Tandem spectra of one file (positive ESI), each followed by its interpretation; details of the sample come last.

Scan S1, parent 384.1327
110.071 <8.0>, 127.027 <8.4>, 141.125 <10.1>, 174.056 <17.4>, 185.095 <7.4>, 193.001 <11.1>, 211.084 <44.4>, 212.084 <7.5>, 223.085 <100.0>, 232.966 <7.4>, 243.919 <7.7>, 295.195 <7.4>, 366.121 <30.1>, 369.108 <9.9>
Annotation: Small ions: 110.071 C5H8N3+. Elutes at 205 s.

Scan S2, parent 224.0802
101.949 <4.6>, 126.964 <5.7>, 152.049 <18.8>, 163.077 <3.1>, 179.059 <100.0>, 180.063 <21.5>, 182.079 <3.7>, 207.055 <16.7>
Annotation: Tentatively phenazine-1-carboxamide, NC(=O)c1cccc2nc3ccccc3nc12 (C13H9N3O, [M+H]+). Class: Diazanaphthalenes. This scan alone may not settle the call. (p = 0.69). Elutes at 230 s.
Structure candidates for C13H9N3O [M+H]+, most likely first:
- phenazine-1-carboxamide, NC(=O)c1cccc2nc3ccccc3nc12: 69%
- something else: 31%
Assigned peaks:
- 152.049 = C11H6N+ (C2H4N2O lost)
- 179.059 = C12H7N2+ (CH3NO lost)
- 207.055 = C13H7N2O+ (NH3 lost)

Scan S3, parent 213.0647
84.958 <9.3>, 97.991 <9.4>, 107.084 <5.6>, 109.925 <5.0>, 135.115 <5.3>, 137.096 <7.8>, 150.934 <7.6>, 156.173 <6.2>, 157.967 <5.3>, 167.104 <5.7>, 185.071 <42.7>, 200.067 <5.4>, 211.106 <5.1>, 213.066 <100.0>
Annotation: Ion C12H9N2O2+, likely [M+H]+ of C12H8N2O2; structure open. Elutes at 238 s.

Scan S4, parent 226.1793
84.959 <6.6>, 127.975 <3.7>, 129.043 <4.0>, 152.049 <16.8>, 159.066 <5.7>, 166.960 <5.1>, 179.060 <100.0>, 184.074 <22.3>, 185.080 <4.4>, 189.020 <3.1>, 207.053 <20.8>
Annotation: Tentative composition C13H24NO2+. Another ion of the same compound would help confirm this. Some main peaks are unassigned, so the spectrum may be mixed. Elutes at 270 s.

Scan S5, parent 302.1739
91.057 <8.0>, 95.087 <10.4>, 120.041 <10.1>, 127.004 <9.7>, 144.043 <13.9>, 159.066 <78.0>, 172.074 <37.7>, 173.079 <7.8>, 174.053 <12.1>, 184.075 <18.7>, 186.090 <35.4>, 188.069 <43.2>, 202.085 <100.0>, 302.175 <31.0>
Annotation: The ion is C18H24NO3+. This scan alone may not settle the call. Elutes at 283 s.

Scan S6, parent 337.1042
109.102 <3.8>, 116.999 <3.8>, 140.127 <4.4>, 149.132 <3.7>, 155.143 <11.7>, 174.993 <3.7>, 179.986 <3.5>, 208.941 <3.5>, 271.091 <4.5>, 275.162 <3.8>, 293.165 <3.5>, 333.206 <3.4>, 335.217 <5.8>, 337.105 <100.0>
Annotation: Small ions: 155.143 C10H19O+, 149.132 C11H17+. Elutes at 372 s.

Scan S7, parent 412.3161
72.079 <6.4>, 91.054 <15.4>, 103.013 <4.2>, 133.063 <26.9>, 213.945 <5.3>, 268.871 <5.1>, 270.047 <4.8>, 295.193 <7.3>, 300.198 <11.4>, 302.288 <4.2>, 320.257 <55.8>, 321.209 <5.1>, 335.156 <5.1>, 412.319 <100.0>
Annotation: Small ions: 91.054 C7H7+. Often a marker: 91.054 (benzyl or tropylium); isomers are possible. Elutes at 376 s.

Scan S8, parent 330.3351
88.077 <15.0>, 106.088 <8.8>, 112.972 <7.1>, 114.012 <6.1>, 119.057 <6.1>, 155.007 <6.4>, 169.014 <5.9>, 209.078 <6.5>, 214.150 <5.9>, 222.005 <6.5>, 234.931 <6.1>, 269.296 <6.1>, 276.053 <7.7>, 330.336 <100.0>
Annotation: Tentative composition C20H44NO2+. This scan alone may not settle the call. Elutes at 382 s.

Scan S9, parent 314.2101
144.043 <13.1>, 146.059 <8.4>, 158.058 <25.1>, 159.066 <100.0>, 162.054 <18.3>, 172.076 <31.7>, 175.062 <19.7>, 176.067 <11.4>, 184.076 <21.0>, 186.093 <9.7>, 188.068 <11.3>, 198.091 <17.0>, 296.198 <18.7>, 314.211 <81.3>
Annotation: Tentative composition C20H28NO2+. Another ion of the same compound would help confirm this. (p = 0.58). Elutes at 383 s.
Assigned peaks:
- 146.059 = C9H8NO+
- 159.066 = C10H9NO+•
- 162.054 = C9H8NO2+
- 172.076 = C11H10NO+
- 175.062 = C10H9NO2+•
- 184.076 = C12H10NO+
- 198.091 = C13H12NO+
- 314.211 = precursor

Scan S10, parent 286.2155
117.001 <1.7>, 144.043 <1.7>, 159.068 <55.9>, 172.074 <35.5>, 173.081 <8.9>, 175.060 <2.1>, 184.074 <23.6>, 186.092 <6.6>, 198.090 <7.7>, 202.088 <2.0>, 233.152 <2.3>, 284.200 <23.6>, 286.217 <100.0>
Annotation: Ranked ion formulas (unconfirmed): C19H28NO+ 0.82. The first would be C19H27NO as [M+H]+. Elutes at 389 s.

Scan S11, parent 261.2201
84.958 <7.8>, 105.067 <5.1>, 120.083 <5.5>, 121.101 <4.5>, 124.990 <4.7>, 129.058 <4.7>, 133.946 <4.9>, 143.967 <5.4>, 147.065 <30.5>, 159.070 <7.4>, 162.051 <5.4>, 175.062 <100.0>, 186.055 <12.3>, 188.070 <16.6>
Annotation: The ion is C18H29O+. Another ion of the same compound would help confirm this. Some main peaks are unassigned, so the spectrum may be mixed. Elutes at 407 s.

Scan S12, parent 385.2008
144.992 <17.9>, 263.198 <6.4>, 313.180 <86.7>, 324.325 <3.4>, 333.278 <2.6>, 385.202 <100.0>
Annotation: Tentative composition C18H34NaO5S+. (p = 0.71). Elutes at 421 s.
Structure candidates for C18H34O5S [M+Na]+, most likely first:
- CCCCCCCCCCCCOC(=O)CCS(=O)CCC(=O)O (in silico): 13%
- something else: 87%
Assigned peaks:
- 144.992 = C3H6NaO3S+
- 313.180 = C15H30NaO3S+ (C3H4O2 lost)
- 385.202 = precursor

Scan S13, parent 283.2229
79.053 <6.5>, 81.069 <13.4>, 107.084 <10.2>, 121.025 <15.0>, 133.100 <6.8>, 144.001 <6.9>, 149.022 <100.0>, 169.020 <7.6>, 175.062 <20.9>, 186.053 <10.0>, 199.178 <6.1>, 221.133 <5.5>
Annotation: Small ions: 81.069 C6H9+, 79.053 C6H7+. Elutes at 435 s.

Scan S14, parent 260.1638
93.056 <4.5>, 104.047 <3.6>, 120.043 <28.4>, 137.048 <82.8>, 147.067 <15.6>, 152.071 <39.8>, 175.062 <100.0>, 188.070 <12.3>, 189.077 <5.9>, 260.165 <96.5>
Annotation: Tentatively 2-heptyl-3-hydroxy-4(1H)-Quinolone, CCCCCCCc1nc2ccccc2c(O)c1O (C16H21NO2, [M+H]+). Class: Quinolines and derivatives. This scan alone may not settle the call. (p = 0.60). Elutes at 468 s.
Structure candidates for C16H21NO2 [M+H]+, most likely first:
- 2-heptyl-3-hydroxy-4(1H)-Quinolone, CCCCCCCc1nc2ccccc2c(O)c1O: 60%
- 2-heptan-2-yl-3-hydroxy-1H-quinolin-4-one, CCCCCC(C)c1[nH]c2ccccc2c(=O)c1O: 4%
- something else: 36%
Assigned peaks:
- 137.048 = C7H7NO2+•
- 147.067 = C9H9NO+•
- 175.062 = C10H9NO2+•
- 188.070 = C11H10NO2+ (C5H12 lost)
- 260.165 = precursor

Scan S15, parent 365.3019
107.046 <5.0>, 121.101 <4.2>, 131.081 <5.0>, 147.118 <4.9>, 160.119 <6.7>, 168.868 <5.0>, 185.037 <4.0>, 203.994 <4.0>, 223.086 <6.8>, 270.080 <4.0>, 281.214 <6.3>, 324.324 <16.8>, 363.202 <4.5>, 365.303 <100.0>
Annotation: Small ions: 131.081 C5H11N2O2+, 121.101 C9H13+. Elutes at 548 s.

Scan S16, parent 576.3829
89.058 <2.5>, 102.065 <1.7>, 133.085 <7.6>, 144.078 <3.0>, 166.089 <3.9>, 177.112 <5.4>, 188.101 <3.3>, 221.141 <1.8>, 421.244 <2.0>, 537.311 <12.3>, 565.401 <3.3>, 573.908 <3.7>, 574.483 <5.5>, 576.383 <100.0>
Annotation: Small ions: 102.065 C3H8N3O+. Elutes at 590 s.

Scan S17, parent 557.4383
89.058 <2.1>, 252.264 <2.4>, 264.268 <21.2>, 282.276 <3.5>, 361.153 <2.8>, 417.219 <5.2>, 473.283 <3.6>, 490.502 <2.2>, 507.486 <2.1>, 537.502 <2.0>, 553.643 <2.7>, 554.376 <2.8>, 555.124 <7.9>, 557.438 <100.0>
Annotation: Unknown. Elutes at 620 s.

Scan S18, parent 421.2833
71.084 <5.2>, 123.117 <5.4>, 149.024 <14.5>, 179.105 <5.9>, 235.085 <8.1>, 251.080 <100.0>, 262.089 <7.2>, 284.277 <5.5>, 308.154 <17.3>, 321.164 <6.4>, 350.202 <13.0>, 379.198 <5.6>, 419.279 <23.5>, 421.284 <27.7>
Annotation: Ion C27H37N2O2+, likely [M+H]+ of C27H36N2O2; structure open. (p = 0.74). Elutes at 636 s.
Structure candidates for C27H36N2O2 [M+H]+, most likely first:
- 1-(2-ethylhexylamino)-4-(pentylamino)anthracene-9,10-dione, CCCCCNc1ccc(NCC(CC)CCCC)c2c1C(=O)c1ccccc1C2=O: 39%
- CCCCC(CC)CNc1ccc(NCCC(C)C)c2c1C(=O)c1ccccc1C2=O: 28%
- something else: 33%
Assigned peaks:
- 123.117 = C9H15+
- 235.085 = C15H11N2O+
- 251.080 = C15H11N2O2+

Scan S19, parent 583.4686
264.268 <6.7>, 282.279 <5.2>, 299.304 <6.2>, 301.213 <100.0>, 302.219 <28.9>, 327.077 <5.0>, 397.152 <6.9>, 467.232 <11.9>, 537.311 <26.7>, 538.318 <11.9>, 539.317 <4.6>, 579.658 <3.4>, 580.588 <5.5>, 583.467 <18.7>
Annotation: Ion C36H64NaO4+, likely [M+Na]+ of C36H64O4; structure open. (p = 0.92). Elutes at 644 s.
Structure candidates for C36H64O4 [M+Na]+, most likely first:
- CCC=CCC=CCC=CCCCCCCCC(=O)OC(CCCCCC)CCCCCCCCCCC(=O)O: 16%
- CCC=CCC=CCC=CCCCCCCCC(=O)OC(CCCCCCCCC)CCCCCCCC(=O)O: 13%
- CCC=CCC=CCC=CCCCCCCCC(=O)OC(CCCCCCCCCC)CCCCCCC(=O)O: 7%
- CCC=CCC=CCC=CCCCCCCCC(=O)OC(CCCCCCC)CCCCCCCCCC(=O)O: 6%
- CCC=CCC=CCC=CCCCCCCCC(=O)OC(CCCCCCCC)CCCCCCCCC(=O)O: 5%
- something else: 53%
Assigned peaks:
- 301.213 = C18H30NaO2+
- 583.467 = precursor

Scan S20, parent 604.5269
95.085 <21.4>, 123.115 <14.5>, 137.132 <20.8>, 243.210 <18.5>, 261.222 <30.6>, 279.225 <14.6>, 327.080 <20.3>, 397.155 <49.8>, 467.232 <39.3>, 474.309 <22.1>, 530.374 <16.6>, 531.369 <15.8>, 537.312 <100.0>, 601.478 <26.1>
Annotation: Small ions: 137.132 C10H17+, 95.085 C7H11+. Elutes at 725 s.

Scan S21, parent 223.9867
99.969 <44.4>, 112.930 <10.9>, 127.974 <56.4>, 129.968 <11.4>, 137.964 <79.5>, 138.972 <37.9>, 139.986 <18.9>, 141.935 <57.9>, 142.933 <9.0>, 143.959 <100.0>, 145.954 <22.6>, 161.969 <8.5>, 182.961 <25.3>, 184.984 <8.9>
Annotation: Reads as inorganic or metal-containing ion. (p = 0.80). Elutes at 761 s.

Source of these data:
Organism: Pseudomonas aeruginosa
Instrument: impact
Preparation in this study: Cultures extracted with 1:1 ethyl acetate/methanol, dried, resuspended in methanol with glycocholic acid, diluted 10-fold. Bruker Maxis II qTOF, Agilent UPLC, Kinetex C18, 9 min water-acetonitrile gradient with 0.1% formic acid, positive mode data-dependent MS/MS.
Time: 72 h
Medium: SCFM1 with 0.5% porcine gastric mucin
Strain: PAO1
Data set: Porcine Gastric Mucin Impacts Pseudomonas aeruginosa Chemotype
